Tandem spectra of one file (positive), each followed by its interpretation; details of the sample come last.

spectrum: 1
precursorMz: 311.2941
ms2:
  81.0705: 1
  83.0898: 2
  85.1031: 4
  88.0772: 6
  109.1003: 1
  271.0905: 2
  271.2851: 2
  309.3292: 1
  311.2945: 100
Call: Ion C20H39O2+, likely [M+H]+ of C20H38O2; structure open. RT 8.0 min.

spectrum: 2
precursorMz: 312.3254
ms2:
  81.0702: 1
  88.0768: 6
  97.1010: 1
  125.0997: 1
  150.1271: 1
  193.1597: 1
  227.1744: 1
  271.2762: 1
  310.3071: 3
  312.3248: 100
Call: Best ion formula, uncertain: C20H42NO+. This scan alone may not settle the call. RT 8.0 min.

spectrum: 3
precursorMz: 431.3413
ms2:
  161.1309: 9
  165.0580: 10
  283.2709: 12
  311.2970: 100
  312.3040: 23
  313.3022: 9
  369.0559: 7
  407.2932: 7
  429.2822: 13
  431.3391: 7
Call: No confident match or formula. RT 8.0 min.

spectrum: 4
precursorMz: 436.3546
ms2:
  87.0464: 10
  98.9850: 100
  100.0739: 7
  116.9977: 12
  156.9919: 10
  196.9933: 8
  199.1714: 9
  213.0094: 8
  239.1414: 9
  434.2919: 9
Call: Best ion formula, uncertain: C23H51NO4P+. This scan alone may not settle the call. Confidence 0.76. RT 8.1 min.
Peak assignments: 98.9850 = H4O4P+

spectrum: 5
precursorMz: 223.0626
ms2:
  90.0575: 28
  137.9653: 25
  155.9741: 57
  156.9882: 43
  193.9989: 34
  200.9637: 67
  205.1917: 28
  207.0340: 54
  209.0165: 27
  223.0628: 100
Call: Best ion formula, uncertain: C9H19S3+. This scan alone may not settle the call. Much of the strong signal is not assigned to this ion. RT 8.1 min.

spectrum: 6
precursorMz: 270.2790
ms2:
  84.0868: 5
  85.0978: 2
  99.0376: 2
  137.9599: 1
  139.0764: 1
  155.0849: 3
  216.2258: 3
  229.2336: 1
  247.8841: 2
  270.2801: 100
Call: Best ion formula, uncertain: C17H36NO+. RT 8.1 min.

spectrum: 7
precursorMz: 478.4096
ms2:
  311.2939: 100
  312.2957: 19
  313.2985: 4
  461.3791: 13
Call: The ion is C26H56NO6+. Much of the strong signal is not assigned to this ion. RT 8.2 min.

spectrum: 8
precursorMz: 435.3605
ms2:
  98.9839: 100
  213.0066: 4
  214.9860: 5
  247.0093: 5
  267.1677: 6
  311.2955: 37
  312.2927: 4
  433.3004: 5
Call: Tentatively Tris(2-ethylhexyl)phosphate, CCCCC(CC)COP(=O)(OCC(CC)CCCC)OCC(CC)CCCC (C24H51O4P, [M+H]+). Likely class: Organic phosphoric acids and derivatives. This scan alone may not settle the call. Confidence 0.53. RT 8.2 min.
Peak assignments: 98.9839 = H4O4P+
Ranked candidates for C24H51O4P [M+H]+: Tris(2-ethylhexyl)phosphate, CCCCC(CC)COP(=O)(OCC(CC)CCCC)OCC(CC)CCCC (0.53); trioctyl phosphate, CCCCCCCCOP(=O)(OCCCCCCCC)OCCCCCCCC (0.06); something else (0.41)

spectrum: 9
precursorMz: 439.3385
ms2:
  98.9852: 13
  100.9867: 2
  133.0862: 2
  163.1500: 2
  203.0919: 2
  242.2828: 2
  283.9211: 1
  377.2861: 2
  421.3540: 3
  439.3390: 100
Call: Best ion formula, uncertain: C24H48NaO5+. Another ion of the same compound would help confirm this. RT 8.2 min.

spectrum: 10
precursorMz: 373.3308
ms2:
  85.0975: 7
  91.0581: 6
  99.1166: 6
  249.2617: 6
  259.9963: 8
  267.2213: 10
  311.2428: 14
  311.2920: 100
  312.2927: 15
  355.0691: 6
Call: Best ion formula, uncertain: C22H45O4+. Confidence 0.87. RT 8.2 min.
Peak assignments: 99.1166 = C7H15+; 311.2920 = C20H39O2+ loss of C2H6O2
Ranked candidates for C22H44O4 [M+H]+: 2-(2-hydroxyethoxy)ethyl octadecanoate, CCCCCCCCCCCCCCCCCC(=O)OCCOCCO (0.36); 2-(2-hydroxyethoxy)ethyl 16-methylheptadecanoate, CC(C)CCCCCCCCCCCCCCC(=O)OCCOCCO (0.17); 2-hydroxy-1-(2-hydroxyethoxy)icosan-3-one, CCCCCCCCCCCCCCCCCC(=O)C(O)COCCO (0.04); 2-[2-(2-hydroxyethoxy)ethyl]octadecanoic acid, CCCCCCCCCCCCCCCCC(CCOCCO)C(=O)O (0.04); 2-(2-hydroxyethoxy)ethyl 2-octyldecanoate, CCCCCCCCC(CCCCCCCC)C(=O)OCCOCCO (0.04); something else (0.35)

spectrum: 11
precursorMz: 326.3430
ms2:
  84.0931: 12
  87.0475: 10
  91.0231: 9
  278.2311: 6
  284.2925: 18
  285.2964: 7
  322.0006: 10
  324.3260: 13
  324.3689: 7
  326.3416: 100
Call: The ion is C21H44NO+. This scan alone may not settle the call. RT 8.3 min.

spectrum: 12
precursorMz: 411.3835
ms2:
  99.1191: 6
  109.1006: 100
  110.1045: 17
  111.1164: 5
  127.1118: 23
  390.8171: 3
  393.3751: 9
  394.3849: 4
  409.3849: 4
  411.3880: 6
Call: Ion C26H51O3+, likely [M+H]+ of C26H50O3; structure open. This scan alone may not settle the call. Confidence 0.72. RT 8.4 min.
Peak assignments: 109.1006 = C8H13+; 111.1164 = C8H15+; 127.1118 = C8H15O+

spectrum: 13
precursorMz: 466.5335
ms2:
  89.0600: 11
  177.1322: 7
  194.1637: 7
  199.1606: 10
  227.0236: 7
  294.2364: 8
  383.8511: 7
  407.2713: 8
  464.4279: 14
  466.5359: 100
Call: Best ion formula, uncertain: C32H68N+. This scan alone may not settle the call. RT 8.5 min.

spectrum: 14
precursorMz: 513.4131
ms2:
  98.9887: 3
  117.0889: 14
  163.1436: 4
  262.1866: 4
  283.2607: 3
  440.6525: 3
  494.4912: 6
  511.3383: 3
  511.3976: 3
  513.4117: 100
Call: Best ion formula, uncertain: C28H58NaO6+. Another ion of the same compound would help confirm this. RT 8.5 min.

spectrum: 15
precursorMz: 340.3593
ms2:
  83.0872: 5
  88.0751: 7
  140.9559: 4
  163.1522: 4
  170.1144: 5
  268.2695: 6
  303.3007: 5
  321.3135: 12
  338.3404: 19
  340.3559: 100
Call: Best ion formula, uncertain: C22H46NO+. This scan alone may not settle the call. RT 8.6 min.

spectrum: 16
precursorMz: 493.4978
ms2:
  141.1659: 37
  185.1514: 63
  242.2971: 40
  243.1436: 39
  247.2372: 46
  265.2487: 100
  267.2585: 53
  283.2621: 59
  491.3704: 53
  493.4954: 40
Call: Best ion formula, uncertain: C33H65O2+. Much of the strong signal is not assigned to this ion. RT 8.6 min.

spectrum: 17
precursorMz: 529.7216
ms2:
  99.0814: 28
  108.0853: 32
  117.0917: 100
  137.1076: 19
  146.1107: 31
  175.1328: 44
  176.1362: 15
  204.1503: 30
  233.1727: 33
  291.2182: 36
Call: Small ions: 137.1076 C8H13N2+, 117.0917 C6H13O2+. RT 8.6 min.

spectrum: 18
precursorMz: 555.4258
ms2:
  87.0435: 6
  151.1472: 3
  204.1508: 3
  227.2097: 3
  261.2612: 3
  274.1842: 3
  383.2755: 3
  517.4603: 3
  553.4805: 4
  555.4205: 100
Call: Best ion formula, uncertain: C30H60NaO7+. This scan alone may not settle the call. RT 8.6 min.

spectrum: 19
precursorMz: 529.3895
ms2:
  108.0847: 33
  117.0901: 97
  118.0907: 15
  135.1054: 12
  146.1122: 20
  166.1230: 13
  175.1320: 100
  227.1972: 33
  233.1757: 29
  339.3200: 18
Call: Best ion formula, uncertain: C33H53O5+. This scan alone may not settle the call. Confidence 0.81. RT 8.6 min.
Peak assignments: 117.0901 = C6H13O2+; 175.1320 = C9H19O3+; 233.1757 = C12H25O4+

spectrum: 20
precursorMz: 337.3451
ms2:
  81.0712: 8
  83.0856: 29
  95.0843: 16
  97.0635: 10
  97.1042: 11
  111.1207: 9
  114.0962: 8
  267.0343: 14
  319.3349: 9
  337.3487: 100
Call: Mass differences fit H2O to 319.3349. Small ions: 83.0856 C6H11+. RT 8.7 min.

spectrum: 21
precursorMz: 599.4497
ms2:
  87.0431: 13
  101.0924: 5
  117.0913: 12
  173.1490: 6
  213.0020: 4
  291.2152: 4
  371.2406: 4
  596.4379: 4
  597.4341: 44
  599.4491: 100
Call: Best ion formula, uncertain: C34H63O8+. This scan alone may not settle the call. RT 8.7 min.

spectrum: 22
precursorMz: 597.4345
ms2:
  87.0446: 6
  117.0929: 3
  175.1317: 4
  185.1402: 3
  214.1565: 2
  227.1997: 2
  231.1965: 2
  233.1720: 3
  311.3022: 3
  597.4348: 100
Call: Best ion formula, uncertain: C32H62NaO8+. Another ion of the same compound would help confirm this. RT 8.7 min.

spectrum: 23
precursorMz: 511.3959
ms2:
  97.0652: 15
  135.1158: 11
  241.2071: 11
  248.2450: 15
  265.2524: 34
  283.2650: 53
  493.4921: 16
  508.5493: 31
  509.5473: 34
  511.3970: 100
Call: Best ion formula, uncertain: C28H56NaO6+. This scan alone may not settle the call. RT 8.7 min.

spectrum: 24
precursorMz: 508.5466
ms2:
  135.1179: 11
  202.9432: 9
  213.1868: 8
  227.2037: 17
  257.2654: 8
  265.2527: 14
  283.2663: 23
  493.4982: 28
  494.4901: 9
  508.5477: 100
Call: Best ion formula, uncertain: C34H70NO+. This scan alone may not settle the call. RT 8.7 min.

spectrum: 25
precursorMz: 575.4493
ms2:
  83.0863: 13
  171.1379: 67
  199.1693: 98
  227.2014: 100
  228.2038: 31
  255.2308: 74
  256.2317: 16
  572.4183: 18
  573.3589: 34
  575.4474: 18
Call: Best ion formula, uncertain: C32H63O8+. Confidence 0.64. RT 8.7 min.
Peak assignments: 83.0863 = C6H11+; 171.1379 = C10H19O2+; 199.1693 = C12H23O2+; 227.2014 = C14H27O2+; 255.2308 = C16H31O2+; 575.4474 = precursor
Ranked candidates for C32H62O8 [M+H]+: CCCCCCCCCCCCCC(=O)OCCOCCOCCOCCOCCOC(=O)CCCCCCC (in silico) (0.16); something else (0.84)

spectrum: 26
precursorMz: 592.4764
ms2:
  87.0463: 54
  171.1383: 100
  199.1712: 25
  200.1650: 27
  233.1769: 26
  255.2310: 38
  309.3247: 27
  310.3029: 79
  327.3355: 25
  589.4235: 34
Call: Best ion formula, uncertain: C32H66NO8+. This scan alone may not settle the call. Much of the strong signal is not assigned to this ion. RT 8.7 min.

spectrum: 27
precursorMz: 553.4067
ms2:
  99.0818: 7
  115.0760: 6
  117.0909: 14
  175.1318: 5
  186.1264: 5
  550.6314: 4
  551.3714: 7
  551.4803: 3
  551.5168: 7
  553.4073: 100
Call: Best ion formula, uncertain: C30H58NaO7+. Another ion of the same compound would help confirm this. RT 8.8 min.

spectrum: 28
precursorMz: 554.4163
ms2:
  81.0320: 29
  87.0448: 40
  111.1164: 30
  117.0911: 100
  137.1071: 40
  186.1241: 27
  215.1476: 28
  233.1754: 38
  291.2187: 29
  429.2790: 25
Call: Small ions: 137.1071 C8H13N2+, 117.0911 C6H13O2+, 111.1164 C8H15+, 87.0448 C4H7O2+. RT 8.8 min.

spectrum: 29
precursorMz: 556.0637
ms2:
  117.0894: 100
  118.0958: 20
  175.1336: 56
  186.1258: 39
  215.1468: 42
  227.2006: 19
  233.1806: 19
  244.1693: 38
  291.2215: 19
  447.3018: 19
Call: No confident match or formula. RT 8.8 min.

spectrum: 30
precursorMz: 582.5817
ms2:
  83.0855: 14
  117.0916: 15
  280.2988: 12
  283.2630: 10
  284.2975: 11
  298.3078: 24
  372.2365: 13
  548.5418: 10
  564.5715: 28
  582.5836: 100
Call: Best ion formula, uncertain: C37H76NO3+. RT 8.8 min.

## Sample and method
Species: Homo sapiens
Instrument: maXis
Study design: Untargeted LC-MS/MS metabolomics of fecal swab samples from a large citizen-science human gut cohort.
Clinical group: unhealthy (not otherwise specified)
Material: feces
Extract: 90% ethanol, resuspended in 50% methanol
Dataset: AmericanGut3K dataset
